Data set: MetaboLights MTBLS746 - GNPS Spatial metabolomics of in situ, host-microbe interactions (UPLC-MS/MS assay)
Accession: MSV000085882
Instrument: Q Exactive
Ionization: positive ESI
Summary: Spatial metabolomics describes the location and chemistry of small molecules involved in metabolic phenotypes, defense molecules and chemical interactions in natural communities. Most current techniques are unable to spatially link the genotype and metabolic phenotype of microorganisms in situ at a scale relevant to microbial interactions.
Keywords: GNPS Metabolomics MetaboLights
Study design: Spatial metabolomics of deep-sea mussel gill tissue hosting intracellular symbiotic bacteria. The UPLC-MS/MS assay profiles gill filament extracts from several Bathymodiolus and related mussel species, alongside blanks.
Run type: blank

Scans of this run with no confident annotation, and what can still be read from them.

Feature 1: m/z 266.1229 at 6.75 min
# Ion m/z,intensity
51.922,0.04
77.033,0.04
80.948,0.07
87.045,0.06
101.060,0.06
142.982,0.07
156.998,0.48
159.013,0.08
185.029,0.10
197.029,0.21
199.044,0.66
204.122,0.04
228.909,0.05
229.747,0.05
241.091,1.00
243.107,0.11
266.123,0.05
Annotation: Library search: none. No formula scored well. By mass alone: 101.060 C5H9O2+, 87.045 C4H7O2+.

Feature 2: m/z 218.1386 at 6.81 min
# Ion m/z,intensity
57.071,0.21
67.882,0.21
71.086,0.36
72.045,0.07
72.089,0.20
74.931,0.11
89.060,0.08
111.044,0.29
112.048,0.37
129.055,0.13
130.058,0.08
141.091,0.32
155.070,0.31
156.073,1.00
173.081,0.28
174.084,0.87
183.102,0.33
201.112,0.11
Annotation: Best ion formula, uncertain: C10H20NO4+. The call may need more than this one scan.

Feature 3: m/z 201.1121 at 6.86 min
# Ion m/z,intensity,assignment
57.071,0.36,C4H9+
67.958,0.27,
81.070,0.26,C6H9+
95.086,0.40,C7H11+
101.060,0.19,C5H9O2+
111.044,0.20,C6H7O2+
113.096,0.32,C7H13O+
114.055,1.00,
116.966,0.29,
119.086,0.22,C9H11+
123.081,0.28,C8H11O+
127.076,0.23,C7H11O2+
129.055,0.22,C6H9O3+
137.096,0.37,C9H13O+
141.091,0.30,C8H13O2+
165.091,0.17,C10H13O2+
183.102,0.44,C10H15O3+
201.112,0.46,C10H17O4+ (precursor)
Annotation: The ion is C10H17O4+. Another ion of the same compound would help confirm this. Confidence 0.93.

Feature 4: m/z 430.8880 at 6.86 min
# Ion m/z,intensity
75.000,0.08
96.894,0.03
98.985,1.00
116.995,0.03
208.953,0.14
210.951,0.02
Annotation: Likely inorganic or metal-containing ion. Confidence 0.80.

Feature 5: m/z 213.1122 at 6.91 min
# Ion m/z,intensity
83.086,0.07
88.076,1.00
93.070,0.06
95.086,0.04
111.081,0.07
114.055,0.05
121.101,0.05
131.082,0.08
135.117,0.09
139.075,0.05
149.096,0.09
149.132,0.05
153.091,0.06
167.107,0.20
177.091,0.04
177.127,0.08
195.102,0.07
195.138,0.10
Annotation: Ion C11H17O4+, likely [M+H]+ of C11H16O4; structure open. Some main peaks are unassigned, so the spectrum may be mixed.

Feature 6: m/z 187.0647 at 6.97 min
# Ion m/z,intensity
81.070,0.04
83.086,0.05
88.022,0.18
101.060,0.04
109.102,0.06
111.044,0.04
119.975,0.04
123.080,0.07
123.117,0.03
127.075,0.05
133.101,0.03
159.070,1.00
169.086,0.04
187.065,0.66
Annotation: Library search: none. Ranked ion formulas (unconfirmed): C6H11N4OS+ (48% of fragment height). Precursor loses CO to 159.070. By mass alone: 127.075 C7H11O2+, 109.102 C8H13+, 83.086 C6H11+.

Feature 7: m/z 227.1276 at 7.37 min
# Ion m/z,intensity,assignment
68.094,0.20,
81.070,0.33,C6H9+
93.070,0.13,C7H9+
95.086,0.14,C7H11+
97.102,0.37,C7H13+
99.044,0.12,C5H7O2+
107.086,0.33,C8H11+
111.044,0.35,C6H7O2+
121.101,0.25,C9H13+
125.096,0.30,C8H13O+
135.117,0.23,C10H15+
149.132,0.26,C11H17+
163.112,0.23,C11H15O+
167.107,0.32,C10H15O2+
181.122,0.25,C11H17O2+
191.106,0.23,C12H15O2+
209.117,0.25,C12H17O3+
227.128,1.00,C12H19O4+ (precursor)
Annotation: Ion C12H19O4+, likely [M+H]+ of C12H18O4; structure open. Confidence 0.82.
Candidates for C12H18O4 [M+H]+, with the chance of each: 0.17 C#CCOC(=O)CCCCCCCC(=O)O (in silico); 0.09 [(2E,6E)-8-acetyloxyocta-2,6-dienyl] acetate, CC(=O)OCC=CCCC=CCOC(C)=O; 0.03 bis(3-methylbut-2-enyl), CC(C)=CCOC(=O)C(=O)OCC=C(C)C; 0.71 none of these

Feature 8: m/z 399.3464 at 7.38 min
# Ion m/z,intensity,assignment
56.923,0.06,
57.071,0.40,C4H9+
61.026,0.05,
66.888,0.30,
66.890,0.40,
71.086,0.88,C5H11+
85.102,0.50,C6H13+
95.029,0.05,
101.060,0.55,C5H9O2+
111.044,0.66,C6H7O2+
118.976,0.06,
129.055,1.00,C6H9O3+
147.065,0.19,C6H11O4+
Annotation: Ion C24H47O4+, likely [M+H]+ of C24H46O4; structure open. Likely class: Fatty Acyls. Confidence 0.97.
Candidates for C24H46O4 [M+H]+, with the chance of each: 0.16 bis(7-methyloctyl) hexanedioate, CC(C)CCCCCCOC(=O)CCCCC(=O)OCCCCCCC(C)C; 0.03 dinonyl hexanedioate, CCCCCCCCCOC(=O)CCCCC(=O)OCCCCCCCCC; 0.81 none of these

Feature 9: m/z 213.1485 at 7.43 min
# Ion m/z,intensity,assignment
88.076,1.00,
93.070,0.08,C7H9+
107.086,0.12,C8H11+
109.101,0.13,C8H13+
111.081,0.10,C7H11O+
119.086,0.14,C9H11+
121.101,0.08,C9H13+
131.081,0.10,
135.117,0.19,C10H15+
137.096,0.08,C9H13O+
149.096,0.08,C10H13O+
149.132,0.17,C11H17+
153.091,0.08,C9H13O2+
167.107,0.09,C10H15O2+
177.091,0.08,
177.127,0.26,C12H17O+
195.101,0.12,
195.138,0.49,C12H19O2+
Annotation: Ion C12H21O3+, likely [M+H]+ of C12H20O3; structure open. Confidence 0.85.

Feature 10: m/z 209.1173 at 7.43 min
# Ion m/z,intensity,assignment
80.948,1.00,
81.070,0.18,C6H9+
82.945,0.57,
93.070,0.20,C7H9+
97.065,0.24,C6H9O+
107.086,0.21,C8H11+
121.101,0.30,C9H13+
125.060,0.22,C7H9O2+
131.086,0.17,C10H11+
135.117,0.24,C10H15+
139.112,0.25,C9H15O+
149.096,0.20,C10H13O+
149.132,0.24,
163.111,0.36,C11H15O+
167.107,0.24,C10H15O2+
191.106,0.37,C12H15O2+
191.143,0.26,
209.117,0.55,C12H17O3+ (precursor)
Annotation: The ion is C12H17O3+. Confidence 0.98.

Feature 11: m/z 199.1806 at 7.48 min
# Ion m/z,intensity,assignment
57.034,0.11,C3H5O+
69.071,0.30,C5H9+
74.097,1.00,C4H12N+
85.065,0.18,C5H9O+
93.070,0.11,C7H9+
97.065,0.11,C6H9O+
100.076,0.27,C5H10NO+
107.086,0.12,C8H11+
111.117,0.24,C8H15+
121.101,0.15,C9H13+
135.117,0.17,C10H15+
139.075,0.13,
139.112,0.11,C9H15O+
153.127,0.17,C10H17O+
163.112,0.17,
181.086,0.11,
181.122,0.33,
199.180,0.59,C11H23N2O+ (precursor)
Annotation: Ion C11H23N2O+, likely [M+H]+ of C11H22N2O; structure open. Confidence 0.88.
Candidates for C11H22N2O [M+H]+, with the chance of each: 0.16 3-cyclohexyl-1,1-diethylurea, CCN(CC)C(=O)NC1CCCCC1; 0.84 none of these

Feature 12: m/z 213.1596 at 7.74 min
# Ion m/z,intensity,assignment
71.050,0.09,C4H7O+
83.086,0.10,C6H11+
88.076,1.00,C4H10NO+
93.070,0.12,C7H9+
109.101,0.21,C8H13+
111.081,0.10,C7H11O+
119.086,0.13,C9H11+
131.082,0.09,C5H11N2O2+
135.117,0.19,C10H15+
149.132,0.23,
159.117,0.09,
167.107,0.13,C10H15O2+
167.143,0.10,
177.091,0.10,
177.127,0.22,
195.102,0.15,
195.138,0.57,
213.159,0.58,C11H21N2O2+ (precursor)
Annotation: Best ion formula, uncertain: C11H21N2O2+. Confidence 0.55.

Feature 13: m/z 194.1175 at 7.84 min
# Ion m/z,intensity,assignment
58.066,0.10,C3H8N+
59.050,0.03,C3H7O+
60.053,0.01,
69.048,0.01,
126.912,0.01,
133.927,0.01,
134.104,0.01,
135.044,0.21,C8H7O2+
149.060,0.03,C9H9O2+
151.937,0.01,
166.131,0.01,
170.973,0.01,
175.024,0.01,
188.924,0.01,
194.118,1.00,C11H16NO2+ (precursor)
Annotation: Tentatively (4-carboxyphenyl)methyl-trimethylazanium, C[N+](C)(C)Cc1ccc(C(=O)O)cc1 or a related isomer (C11H16NO2, [M]+). Confidence 0.52.
Candidates for C11H16NO2 [M]+, with the chance of each: 0.34 (4-carboxyphenyl)methyl-trimethylazanium, C[N+](C)(C)Cc1ccc(C(=O)O)cc1; 0.06 (3-carboxyphenyl)methyl-trimethylazanium, C[N+](C)(C)Cc1cccc(C(=O)O)c1; 0.60 none of these

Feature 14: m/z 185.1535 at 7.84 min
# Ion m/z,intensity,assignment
57.034,0.24,C3H5O+
67.055,0.35,C5H7+
69.071,0.45,C5H9+
71.050,0.39,C4H7O+
81.070,0.42,C6H9+
83.086,0.27,C6H11+
85.065,0.44,C5H9O+
93.070,0.55,C7H9+
95.086,0.31,C7H11+
107.086,0.60,C8H11+
109.101,0.98,C8H13+
121.101,0.70,C9H13+
125.096,0.32,C8H13O+
139.112,0.59,C9H15O+
149.096,0.41,
149.132,0.52,C11H17+
167.107,0.72,
185.154,1.00,C11H21O2+ (precursor)
Annotation: Ion C11H21O2+, likely [M+H]+ of C11H20O2; structure open. Confidence 0.90.

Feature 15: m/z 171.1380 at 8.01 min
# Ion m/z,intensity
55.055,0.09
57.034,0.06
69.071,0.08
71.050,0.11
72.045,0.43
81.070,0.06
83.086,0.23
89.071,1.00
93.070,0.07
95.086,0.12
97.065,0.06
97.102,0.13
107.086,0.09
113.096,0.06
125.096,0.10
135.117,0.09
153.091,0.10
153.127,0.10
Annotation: Ion C10H19O2+, likely [M+H]+ of C10H18O2; structure open.

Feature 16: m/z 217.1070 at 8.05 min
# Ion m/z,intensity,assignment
55.055,0.04,C4H7+
57.071,0.19,C4H9+
71.086,0.25,C5H11+
83.050,0.08,C5H7O+
83.086,0.05,C6H11+
85.065,0.03,
87.044,0.03,
89.042,0.03,
89.060,0.18,C4H9O2+
101.060,0.14,C5H9O2+
105.037,0.06,
111.044,0.51,C6H7O2+
127.075,0.03,
129.055,0.18,C6H9O3+
155.070,1.00,C8H11O3+
173.081,0.95,C8H13O4+
199.096,0.11,C10H15O4+
217.107,0.70,C10H17O5+ (precursor)
Annotation: Tentatively Lactone G (AA-DEG), O=C1CCCCC(=O)OCCOCCO1 or a related isomer (C10H16O5, [M+H]+). Confidence 0.61.
Candidates for C10H16O5 [M+H]+, with the chance of each: 0.30 Lactone G (AA-DEG), O=C1CCCCC(=O)OCCOCCO1; 0.70 none of these

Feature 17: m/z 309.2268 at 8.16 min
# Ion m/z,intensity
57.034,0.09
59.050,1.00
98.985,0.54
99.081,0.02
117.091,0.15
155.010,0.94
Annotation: Ion C15H33O6+, likely [M+H]+ of C15H32O6; structure open. Some main peaks are unassigned, so the spectrum may be mixed.

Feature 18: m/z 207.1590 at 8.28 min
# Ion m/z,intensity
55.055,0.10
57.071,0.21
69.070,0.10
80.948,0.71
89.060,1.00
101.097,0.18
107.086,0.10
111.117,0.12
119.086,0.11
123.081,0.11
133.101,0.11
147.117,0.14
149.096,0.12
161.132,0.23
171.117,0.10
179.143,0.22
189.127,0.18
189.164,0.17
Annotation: [M+H]+ of C10H22O4; probably Triethylene glycol monobutyl ether, CCCCOCCOCCOCCO or a near isomer.

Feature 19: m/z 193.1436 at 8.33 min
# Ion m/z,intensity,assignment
57.034,0.07,C3H5O+
59.050,1.00,C3H7O+
81.071,0.05,C6H9+
93.070,0.05,C7H9+
95.086,0.06,C7H11+
107.086,0.05,C8H11+
109.102,0.06,C8H13+
119.086,0.09,
121.102,0.06,C9H13+
133.101,0.15,
135.081,0.05,
135.117,0.10,
147.117,0.16,
161.096,0.11,
165.128,0.09,
175.112,0.12,
175.148,0.19,
193.142,0.11,C9H21O4+ (precursor)
Annotation: Best ion formula, uncertain: C9H21O4+. Confidence 0.56.
Candidates for C9H20O4 [M+H]+, with the chance of each: 0.21 2-[2-(2-hydroxypropoxy)propoxy]propan-1-ol, CC(O)COC(C)COC(C)CO; 0.04 2-[2-(3-hydroxypropoxy)propoxy]propan-1-ol, CC(CO)OCC(C)OCCCO; 0.03 2-[2-(1-hydroxypropan-2-yloxy)propoxy]propan-1-ol, CC(CO)OCC(C)OC(C)CO; 0.72 none of these

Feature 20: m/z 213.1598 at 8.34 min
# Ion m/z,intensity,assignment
71.050,0.13,C4H7O+
81.071,0.10,C6H9+
83.086,0.12,C6H11+
88.076,1.00,C4H10NO+
93.071,0.11,C7H9+
95.086,0.11,C7H11+
107.086,0.12,C8H11+
109.102,0.20,C8H13+
119.086,0.10,C9H11+
121.102,0.10,C9H13+
135.117,0.16,C10H15+
139.112,0.13,C9H15O+
149.133,0.16,
167.143,0.11,
177.128,0.20,
195.102,0.15,
195.138,0.44,
213.160,0.63,C11H21N2O2+ (precursor)
Annotation: Best ion formula, uncertain: C11H21N2O2+. Confidence 0.55.

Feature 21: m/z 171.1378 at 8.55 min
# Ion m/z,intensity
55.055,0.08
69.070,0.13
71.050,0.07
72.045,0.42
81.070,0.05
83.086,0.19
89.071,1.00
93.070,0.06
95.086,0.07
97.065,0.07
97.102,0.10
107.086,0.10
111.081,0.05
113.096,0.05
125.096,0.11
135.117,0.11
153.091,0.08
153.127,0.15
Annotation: Ion C10H19O2+, likely [M+H]+ of C10H18O2; structure open.

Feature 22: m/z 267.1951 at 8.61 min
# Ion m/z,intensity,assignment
80.948,0.57,
95.086,0.41,C7H11+
98.985,1.00,
119.086,0.29,C9H11+
121.101,0.17,C9H13+
133.101,0.41,C10H13+
147.117,0.47,C11H15+
161.133,0.15,C12H17+
163.148,0.37,C12H19+
173.132,0.17,C13H17+
177.164,0.36,C13H21+
189.164,0.76,C14H21+
203.179,0.49,C15H23+
213.164,0.58,C16H21+
221.154,0.15,C14H21O2+
221.190,0.29,
231.174,0.81,C16H23O+
249.185,0.91,C16H25O2+
Annotation: The ion is C16H27O3+. Confidence 0.96.

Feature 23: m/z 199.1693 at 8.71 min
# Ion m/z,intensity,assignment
69.071,0.37,C5H9+
71.050,0.11,C4H7O+
74.097,1.00,
81.070,0.20,C6H9+
83.086,0.15,C6H11+
93.070,0.14,C7H9+
95.086,0.13,C7H11+
100.076,0.31,
107.086,0.22,C8H11+
111.117,0.22,C8H15+
121.101,0.19,C9H13+
123.117,0.13,C9H15+
135.117,0.19,C10H15+
139.112,0.17,C9H15O+
153.127,0.13,C10H17O+
163.148,0.15,C12H19+
181.122,0.20,
199.169,0.22,C12H23O2+ (precursor)
Annotation: Ion C12H23O2+, likely [M+H]+ of C12H22O2; structure open. Confidence 0.93.

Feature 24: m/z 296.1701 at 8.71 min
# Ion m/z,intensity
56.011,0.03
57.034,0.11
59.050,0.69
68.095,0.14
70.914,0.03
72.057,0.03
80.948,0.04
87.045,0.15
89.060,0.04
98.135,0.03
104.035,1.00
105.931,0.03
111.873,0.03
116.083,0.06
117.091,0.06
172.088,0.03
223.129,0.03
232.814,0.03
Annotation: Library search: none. Ranked ion formulas (unconfirmed): C12H26NO7+ (63% of fragment height). Top candidate: [M+NH4]+ of C12H22O7. Under C12H26NO7+: fragments: 117.091 C6H13O2+, 89.060 C4H9O2+, 87.045 C4H7O2+, 59.050 C3H7O+, 57.034 C3H5O+.

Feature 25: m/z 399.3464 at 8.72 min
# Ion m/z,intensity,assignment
52.073,0.05,
57.071,0.40,C4H9+
66.888,0.52,
66.890,0.17,
71.086,0.97,C5H11+
85.102,0.53,C6H13+
96.890,0.10,
101.060,0.49,C5H9O2+
104.969,0.05,
111.044,0.62,C6H7O2+
118.962,0.05,
129.055,1.00,C6H9O3+
147.065,0.36,C6H11O4+
148.946,0.05,
150.918,0.05,
240.724,0.05,
256.901,0.06,
390.820,0.06,
Annotation: Ion C24H47O4+, likely [M+H]+ of C24H46O4; structure open. Likely class: Fatty Acyls. Confidence 0.97.
Candidates for C24H46O4 [M+H]+, with the chance of each: 0.16 bis(7-methyloctyl) hexanedioate, CC(C)CCCCCCOC(=O)CCCCC(=O)OCCCCCCC(C)C; 0.03 dinonyl hexanedioate, CCCCCCCCCOC(=O)CCCCC(=O)OCCCCCCCCC; 0.81 none of these
